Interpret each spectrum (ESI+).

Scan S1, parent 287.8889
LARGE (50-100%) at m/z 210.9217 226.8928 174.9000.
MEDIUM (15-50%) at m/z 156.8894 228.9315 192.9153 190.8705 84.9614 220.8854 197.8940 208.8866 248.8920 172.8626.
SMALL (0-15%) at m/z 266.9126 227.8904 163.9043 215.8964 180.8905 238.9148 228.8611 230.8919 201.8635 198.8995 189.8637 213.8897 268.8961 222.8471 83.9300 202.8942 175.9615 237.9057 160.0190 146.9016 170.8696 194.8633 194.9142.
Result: Reads as inorganic or metal-containing ion. tR 12.4 min.

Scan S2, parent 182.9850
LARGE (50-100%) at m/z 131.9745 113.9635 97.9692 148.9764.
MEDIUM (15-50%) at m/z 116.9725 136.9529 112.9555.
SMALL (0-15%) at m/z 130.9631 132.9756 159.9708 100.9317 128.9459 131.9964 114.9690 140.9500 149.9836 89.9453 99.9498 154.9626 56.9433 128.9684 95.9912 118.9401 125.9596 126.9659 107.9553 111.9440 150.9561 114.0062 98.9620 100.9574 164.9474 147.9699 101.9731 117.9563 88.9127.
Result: Reads as inorganic or metal-containing ion. tR 12.4 min.

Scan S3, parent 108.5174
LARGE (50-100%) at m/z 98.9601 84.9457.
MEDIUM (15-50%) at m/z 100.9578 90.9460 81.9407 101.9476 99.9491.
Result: Reads as inorganic or metal-containing ion. tR 12.2 min.

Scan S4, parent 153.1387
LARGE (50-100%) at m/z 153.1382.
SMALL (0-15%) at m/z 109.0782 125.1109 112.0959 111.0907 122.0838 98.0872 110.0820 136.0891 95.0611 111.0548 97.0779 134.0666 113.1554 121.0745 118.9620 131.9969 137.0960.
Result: Tentative composition C9H17N2+. tR 12.1 min.

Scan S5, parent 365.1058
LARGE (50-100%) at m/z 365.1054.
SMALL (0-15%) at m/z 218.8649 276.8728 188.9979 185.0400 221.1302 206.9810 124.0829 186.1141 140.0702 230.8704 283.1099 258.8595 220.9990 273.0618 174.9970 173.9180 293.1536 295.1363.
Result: Tentative composition C12H22NaO11+. This scan alone may not settle the call. tR 12.1 min.

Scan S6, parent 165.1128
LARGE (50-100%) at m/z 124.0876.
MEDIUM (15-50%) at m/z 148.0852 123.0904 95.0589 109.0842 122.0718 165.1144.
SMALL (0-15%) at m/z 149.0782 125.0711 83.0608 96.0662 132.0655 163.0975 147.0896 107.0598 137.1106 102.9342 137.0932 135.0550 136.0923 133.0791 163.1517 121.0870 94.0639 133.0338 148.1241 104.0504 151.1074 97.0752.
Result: Tentative composition C8H13N4+. This scan alone may not settle the call. tR 12.1 min.

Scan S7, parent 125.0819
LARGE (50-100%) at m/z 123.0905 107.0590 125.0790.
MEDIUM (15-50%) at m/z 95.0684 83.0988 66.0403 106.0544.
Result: Tentative composition C5H9N4+. May be an in-source fragment. tR 12.1 min.

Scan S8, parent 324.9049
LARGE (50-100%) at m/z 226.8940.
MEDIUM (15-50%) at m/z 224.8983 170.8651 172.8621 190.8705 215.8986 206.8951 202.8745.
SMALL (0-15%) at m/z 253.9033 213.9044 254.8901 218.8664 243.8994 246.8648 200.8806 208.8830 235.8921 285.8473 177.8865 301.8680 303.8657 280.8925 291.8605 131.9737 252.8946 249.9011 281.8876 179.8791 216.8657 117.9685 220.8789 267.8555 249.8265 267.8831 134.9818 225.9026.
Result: Reads as inorganic or metal-containing ion. tR 12.4 min.

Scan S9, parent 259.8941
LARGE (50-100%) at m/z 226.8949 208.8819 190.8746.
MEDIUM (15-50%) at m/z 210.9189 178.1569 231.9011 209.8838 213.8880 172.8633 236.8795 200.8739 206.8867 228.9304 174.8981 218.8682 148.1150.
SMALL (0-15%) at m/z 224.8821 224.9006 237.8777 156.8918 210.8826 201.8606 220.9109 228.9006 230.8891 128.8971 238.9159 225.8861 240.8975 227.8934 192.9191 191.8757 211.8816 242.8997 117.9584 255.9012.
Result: Reads as inorganic or metal-containing ion. tR 12.2 min.

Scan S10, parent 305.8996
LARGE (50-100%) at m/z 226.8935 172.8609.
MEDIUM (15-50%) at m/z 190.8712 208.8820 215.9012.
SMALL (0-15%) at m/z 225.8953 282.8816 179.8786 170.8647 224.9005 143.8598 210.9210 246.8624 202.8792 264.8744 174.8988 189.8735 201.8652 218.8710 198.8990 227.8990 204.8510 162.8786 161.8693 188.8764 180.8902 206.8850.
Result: Reads as inorganic or metal-containing ion. tR 12.3 min.

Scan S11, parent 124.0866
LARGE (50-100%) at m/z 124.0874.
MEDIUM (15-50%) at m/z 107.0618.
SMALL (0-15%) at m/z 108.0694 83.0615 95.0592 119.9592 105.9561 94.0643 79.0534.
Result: The ion is C6H10N3+. This scan alone may not settle the call. tR 12.2 min.

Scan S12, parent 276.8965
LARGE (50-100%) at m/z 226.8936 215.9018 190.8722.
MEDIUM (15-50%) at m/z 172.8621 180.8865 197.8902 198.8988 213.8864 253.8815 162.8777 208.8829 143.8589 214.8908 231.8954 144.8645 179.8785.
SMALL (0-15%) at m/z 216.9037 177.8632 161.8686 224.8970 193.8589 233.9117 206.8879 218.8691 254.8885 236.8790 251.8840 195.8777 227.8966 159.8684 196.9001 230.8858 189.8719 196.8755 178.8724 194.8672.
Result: Reads as inorganic or metal-containing ion. tR 12.4 min.

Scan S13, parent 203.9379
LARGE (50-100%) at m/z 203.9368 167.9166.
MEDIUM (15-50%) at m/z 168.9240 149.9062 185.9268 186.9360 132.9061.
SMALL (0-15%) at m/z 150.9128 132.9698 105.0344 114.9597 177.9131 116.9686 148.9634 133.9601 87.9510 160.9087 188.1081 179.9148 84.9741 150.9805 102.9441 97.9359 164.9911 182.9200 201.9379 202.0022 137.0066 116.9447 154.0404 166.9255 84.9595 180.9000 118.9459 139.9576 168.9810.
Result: Losses from the precursor: H2O to 185.9268, 2 H2O to 167.9166, 3 H2O to 149.9062. No formula scored well. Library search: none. tR 12.5 min.

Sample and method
Organism: Homo sapiens
Instrument: maXis
Material: breast milk
Method: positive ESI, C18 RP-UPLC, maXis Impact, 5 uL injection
Clinical group: healthy
Extract: methanol-water (4:1)
Repository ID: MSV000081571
